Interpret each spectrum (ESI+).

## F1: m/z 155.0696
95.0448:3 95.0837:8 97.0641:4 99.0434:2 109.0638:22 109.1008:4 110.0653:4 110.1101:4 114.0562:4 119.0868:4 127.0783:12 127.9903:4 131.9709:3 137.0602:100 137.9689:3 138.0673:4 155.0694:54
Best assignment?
Tentative composition C8H11O3+. Another ion of the same compound would help confirm this. It comes off at 1.9 min.
Fragment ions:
  155.0694 precursor
  137.0602 C8H9O2+ loss of H2O
  109.0638 C7H9O+ loss of CH2O2
  97.0641 C6H9O+ loss of C2H2O2

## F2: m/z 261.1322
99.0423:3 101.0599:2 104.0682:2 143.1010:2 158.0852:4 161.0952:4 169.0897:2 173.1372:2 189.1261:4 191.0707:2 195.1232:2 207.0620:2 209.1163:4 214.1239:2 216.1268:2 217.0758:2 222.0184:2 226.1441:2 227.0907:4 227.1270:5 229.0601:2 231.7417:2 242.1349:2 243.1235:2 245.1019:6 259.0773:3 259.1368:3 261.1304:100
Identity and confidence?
Tentative composition C10H22NaO6+. Another ion of the same compound would help confirm this. It comes off at 1.8 min.

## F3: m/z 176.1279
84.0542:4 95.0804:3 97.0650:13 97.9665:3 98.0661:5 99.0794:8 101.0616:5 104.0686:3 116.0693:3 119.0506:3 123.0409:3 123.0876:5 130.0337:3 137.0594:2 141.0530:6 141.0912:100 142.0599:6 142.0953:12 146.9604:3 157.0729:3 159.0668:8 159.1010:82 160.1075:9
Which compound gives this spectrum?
Ion C8H18NO3+, likely [M+NH4]+ of C8H14O3; structure open. A better scan would help confirm this. It comes off at 1.7 min.
Fragment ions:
  159.1010 C8H15O3+ loss of NH3
  141.0912 C8H13O2+ loss of H2O + NH3
  99.0794 C6H11O+ loss of C2H7NO2
  97.0650 C6H9O+ loss of C2H9NO2

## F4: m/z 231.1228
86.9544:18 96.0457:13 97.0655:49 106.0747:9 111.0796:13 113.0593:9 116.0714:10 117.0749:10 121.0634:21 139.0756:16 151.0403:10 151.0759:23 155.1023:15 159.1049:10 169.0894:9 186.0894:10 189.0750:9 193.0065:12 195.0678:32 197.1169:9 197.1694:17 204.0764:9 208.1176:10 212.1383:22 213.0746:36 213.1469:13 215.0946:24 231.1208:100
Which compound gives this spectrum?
Precursor loses C3H6 to 189.0750. Fragments with one fitting formula: 97.0655 C6H9O+. No confident formula. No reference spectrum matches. It comes off at 1.7 min.

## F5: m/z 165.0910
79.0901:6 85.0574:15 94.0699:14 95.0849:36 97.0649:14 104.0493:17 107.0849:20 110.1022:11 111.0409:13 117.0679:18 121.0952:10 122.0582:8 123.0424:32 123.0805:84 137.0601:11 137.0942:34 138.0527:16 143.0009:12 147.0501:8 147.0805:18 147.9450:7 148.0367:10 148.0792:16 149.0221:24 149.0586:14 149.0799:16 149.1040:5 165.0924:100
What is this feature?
Precursor loses H2O to 147.0805, C2H4 to 137.0601, C2H2O to 123.0805. Fragments with one fitting formula: 104.0493 C7H6N+. No confident formula. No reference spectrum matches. It comes off at 1.9 min.

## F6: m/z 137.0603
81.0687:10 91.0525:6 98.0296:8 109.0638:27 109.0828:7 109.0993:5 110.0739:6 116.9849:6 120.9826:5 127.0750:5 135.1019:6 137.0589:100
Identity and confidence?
Ion C8H9O2+, likely [M+H]+ of C8H8O2; structure open. It comes off at 1.9 min.

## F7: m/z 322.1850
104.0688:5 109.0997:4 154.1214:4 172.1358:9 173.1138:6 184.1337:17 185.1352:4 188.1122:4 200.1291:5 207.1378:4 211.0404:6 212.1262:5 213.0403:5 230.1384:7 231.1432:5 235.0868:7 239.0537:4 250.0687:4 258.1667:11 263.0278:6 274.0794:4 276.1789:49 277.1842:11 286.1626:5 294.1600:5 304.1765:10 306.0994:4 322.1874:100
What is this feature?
Precursor loses 2 H2O to 286.1626, CH2O2 to 276.1789. Tentative formulas, best first: C14H28NO7+ (score 0.88, explains 45%). If right, neutral C14H27NO7, [M+H]+. Under C14H28NO7+: fragments: 304.1765 C14H26NO6+, 286.1626 C14H24NO5+, 276.1789 C13H26NO5+, 230.1384 C11H20NO4+, 207.1378 C13H19O2+, 200.1291 C10H18NO3+, 184.1337 C10H18NO2+, 154.1214 C9H16NO+. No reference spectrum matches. It comes off at 1.7 min.

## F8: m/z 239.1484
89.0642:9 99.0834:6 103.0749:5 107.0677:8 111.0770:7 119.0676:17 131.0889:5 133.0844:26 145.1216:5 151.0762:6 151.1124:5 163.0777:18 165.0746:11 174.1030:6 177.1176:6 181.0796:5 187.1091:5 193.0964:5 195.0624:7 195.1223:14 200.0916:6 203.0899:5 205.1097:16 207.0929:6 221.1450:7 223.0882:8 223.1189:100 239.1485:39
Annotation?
Tentatively pentaethylene glycol, OCCOCCOCCOCCOCCO or a related isomer (C10H22O6, [M+H]+). A better scan would help confirm this. It comes off at 1.7 min.
Fragment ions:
  239.1485 precursor
  223.1189 C9H19O6+ loss of CH4
  195.1223 C8H19O5+ loss of C2H4O
  165.0746 C6H13O5+ loss of C4H10O
  151.0762 C9H11O2+ loss of CH12O4
  145.1216 C8H17O2+ loss of C2H6O4
  103.0749 C5H11O2+ loss of C5H12O4
Candidates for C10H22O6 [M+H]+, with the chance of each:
  pentaethylene glycol, OCCOCCOCCOCCOCCO 31%
  none of these 69%

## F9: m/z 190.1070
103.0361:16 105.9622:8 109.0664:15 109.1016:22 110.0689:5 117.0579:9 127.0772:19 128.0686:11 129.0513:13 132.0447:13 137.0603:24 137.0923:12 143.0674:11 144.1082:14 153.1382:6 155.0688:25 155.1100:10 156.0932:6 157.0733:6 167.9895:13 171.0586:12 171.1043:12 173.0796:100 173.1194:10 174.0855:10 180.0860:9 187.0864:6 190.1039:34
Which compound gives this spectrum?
Composition C8H16NO4+; not identified further. It comes off at 1.7 min.

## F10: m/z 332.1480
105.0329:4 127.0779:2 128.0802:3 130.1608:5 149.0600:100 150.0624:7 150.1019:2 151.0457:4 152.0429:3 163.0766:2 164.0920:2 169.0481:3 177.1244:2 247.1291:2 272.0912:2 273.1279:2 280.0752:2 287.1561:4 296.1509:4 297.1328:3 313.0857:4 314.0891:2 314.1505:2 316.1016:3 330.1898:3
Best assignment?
Likely Diethylene glycol dibenzoate, O=C(OCCOCCOC(=O)c1ccccc1)c1ccccc1 (C18H18O5, [M+NH4]+). A better scan would help confirm this. It comes off at 1.9 min.
Fragment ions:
  149.0600 C9H9O2+ (piece *CCOC(=O)c1ccccc1)
Candidates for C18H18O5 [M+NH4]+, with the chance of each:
  Diethylene glycol dibenzoate, O=C(OCCOCCOC(=O)c1ccccc1)c1ccccc1 73%
  none of these 27%

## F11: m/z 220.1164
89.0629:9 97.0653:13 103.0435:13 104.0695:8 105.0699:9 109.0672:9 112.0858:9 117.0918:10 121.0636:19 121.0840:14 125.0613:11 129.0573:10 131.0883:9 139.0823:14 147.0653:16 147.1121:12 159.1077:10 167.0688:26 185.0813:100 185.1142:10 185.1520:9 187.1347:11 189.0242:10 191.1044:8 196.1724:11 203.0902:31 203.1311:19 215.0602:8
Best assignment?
Composition C9H18NO5+; not identified further. A better scan would help confirm this. It comes off at 1.7 min.
Fragment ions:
  203.0902 C9H15O5+ loss of NH3
  185.0813 C9H13O4+ loss of H2O + NH3
  167.0688 C9H11O3+ loss of 2 H2O + NH3
  147.0653 C6H11O4+ loss of C3H7NO
  121.0636 C8H9O+ loss of CH9NO4
  117.0918 C6H13O2+ loss of C3H5NO3
  105.0699 C8H9+ loss of CH9NO5
  104.0695 C4H10NO2+ loss of C5H8O3
  97.0653 C6H9O+ loss of C3H9NO4

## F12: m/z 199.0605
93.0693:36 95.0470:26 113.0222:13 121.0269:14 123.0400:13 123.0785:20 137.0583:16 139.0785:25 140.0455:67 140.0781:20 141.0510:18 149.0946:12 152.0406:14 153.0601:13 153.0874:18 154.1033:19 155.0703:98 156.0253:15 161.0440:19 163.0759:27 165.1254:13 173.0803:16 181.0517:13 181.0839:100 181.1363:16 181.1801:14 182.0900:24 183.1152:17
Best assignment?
Composition C9H11O5+; not identified further. Some main peaks are unassigned, so the spectrum may be mixed. It comes off at 1.9 min.

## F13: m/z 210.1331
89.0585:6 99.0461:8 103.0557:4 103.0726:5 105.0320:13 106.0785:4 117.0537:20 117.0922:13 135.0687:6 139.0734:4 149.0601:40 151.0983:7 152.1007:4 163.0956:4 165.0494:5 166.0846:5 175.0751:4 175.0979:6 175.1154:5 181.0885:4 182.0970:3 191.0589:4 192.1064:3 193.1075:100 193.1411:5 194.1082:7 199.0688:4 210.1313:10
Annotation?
Tentative composition C8H20NO5+. It comes off at 1.8 min.
Fragment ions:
  210.1313 precursor
  193.1075 C8H17O5+ loss of NH3
  163.0956 C7H15O4+ loss of CH5NO
  117.0922 C6H13O2+ loss of C2H7NO3
  117.0537 C5H9O3+ loss of C3H11NO2
  89.0585 C4H9O2+ loss of C4H11NO3

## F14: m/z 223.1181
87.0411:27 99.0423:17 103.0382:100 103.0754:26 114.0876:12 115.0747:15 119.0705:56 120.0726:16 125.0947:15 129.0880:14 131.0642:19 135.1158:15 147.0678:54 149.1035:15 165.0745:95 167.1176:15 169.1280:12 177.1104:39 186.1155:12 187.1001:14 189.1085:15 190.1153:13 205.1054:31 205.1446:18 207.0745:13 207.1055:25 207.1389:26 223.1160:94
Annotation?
Tentative composition C9H19O6+. It comes off at 1.8 min.

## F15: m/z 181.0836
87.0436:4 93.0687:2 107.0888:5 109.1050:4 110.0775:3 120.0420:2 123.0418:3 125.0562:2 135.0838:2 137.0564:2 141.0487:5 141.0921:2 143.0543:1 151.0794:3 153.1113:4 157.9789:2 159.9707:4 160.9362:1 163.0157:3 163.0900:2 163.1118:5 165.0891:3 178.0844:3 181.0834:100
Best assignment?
Composition C8H14NaO3+; not identified further. Another ion of the same compound would help confirm this. It comes off at 1.7 min.

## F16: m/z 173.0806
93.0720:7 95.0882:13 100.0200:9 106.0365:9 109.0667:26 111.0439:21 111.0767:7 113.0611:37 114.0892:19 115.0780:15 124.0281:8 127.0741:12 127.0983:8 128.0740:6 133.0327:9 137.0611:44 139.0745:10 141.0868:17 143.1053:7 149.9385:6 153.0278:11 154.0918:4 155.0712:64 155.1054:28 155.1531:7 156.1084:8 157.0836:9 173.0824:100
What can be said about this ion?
Precursor loses H2O to 155.0712, CH2O2 to 127.0741. No confident formula. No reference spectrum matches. It comes off at 1.7 min.

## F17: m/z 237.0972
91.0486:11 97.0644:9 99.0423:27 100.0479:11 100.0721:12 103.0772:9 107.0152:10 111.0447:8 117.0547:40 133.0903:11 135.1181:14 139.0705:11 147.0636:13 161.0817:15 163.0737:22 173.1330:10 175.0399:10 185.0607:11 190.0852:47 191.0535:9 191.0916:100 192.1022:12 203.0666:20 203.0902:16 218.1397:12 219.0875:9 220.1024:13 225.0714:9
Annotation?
Tentative composition C10H13N4O3+. It comes off at 1.6 min.
Fragment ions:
  219.0875 C10H11N4O2+ loss of H2O
  191.0916 C9H11N4O+ loss of CH2O2
  190.0852 C9H10N4O+•
  163.0737 C8H9N3O+•
  161.0817 C8H9N4+ loss of C2H4O3
  117.0547 C5H9O3+ loss of C5H4N4
  111.0447 C6H7O2+ loss of C4H6N4O
  97.0644 C6H9O+ loss of C4H4N4O2
Candidates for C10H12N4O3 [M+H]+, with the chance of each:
  Alanine, N-(2,5-dimethyloxazolo(5,4-d)pyrimidin-7-yl)-, D-, Cc1nc(NC(C)C(=O)O)c2nc(C)oc2n1 38%
  none of these 62%

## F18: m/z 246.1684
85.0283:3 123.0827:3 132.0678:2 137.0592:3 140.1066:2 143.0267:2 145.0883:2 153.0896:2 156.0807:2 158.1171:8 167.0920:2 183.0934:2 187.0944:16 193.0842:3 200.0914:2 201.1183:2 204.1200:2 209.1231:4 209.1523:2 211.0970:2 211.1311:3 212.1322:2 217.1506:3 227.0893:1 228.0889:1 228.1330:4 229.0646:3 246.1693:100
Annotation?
Tentative composition C12H24NO4+. A better scan would help confirm this. It comes off at 1.9 min.

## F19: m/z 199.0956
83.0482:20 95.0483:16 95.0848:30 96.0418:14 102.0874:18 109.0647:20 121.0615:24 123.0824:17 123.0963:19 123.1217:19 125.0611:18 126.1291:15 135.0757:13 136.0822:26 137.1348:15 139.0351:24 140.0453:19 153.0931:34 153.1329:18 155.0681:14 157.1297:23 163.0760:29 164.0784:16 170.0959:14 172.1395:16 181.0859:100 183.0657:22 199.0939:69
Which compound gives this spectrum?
Precursor loses H2O to 181.0859. No confident formula. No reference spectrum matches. It comes off at 1.9 min.

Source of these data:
MS platform: maXis
Run type: blank
Dataset: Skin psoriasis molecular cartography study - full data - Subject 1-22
Keywords: Skin, Psoriasis
Accession: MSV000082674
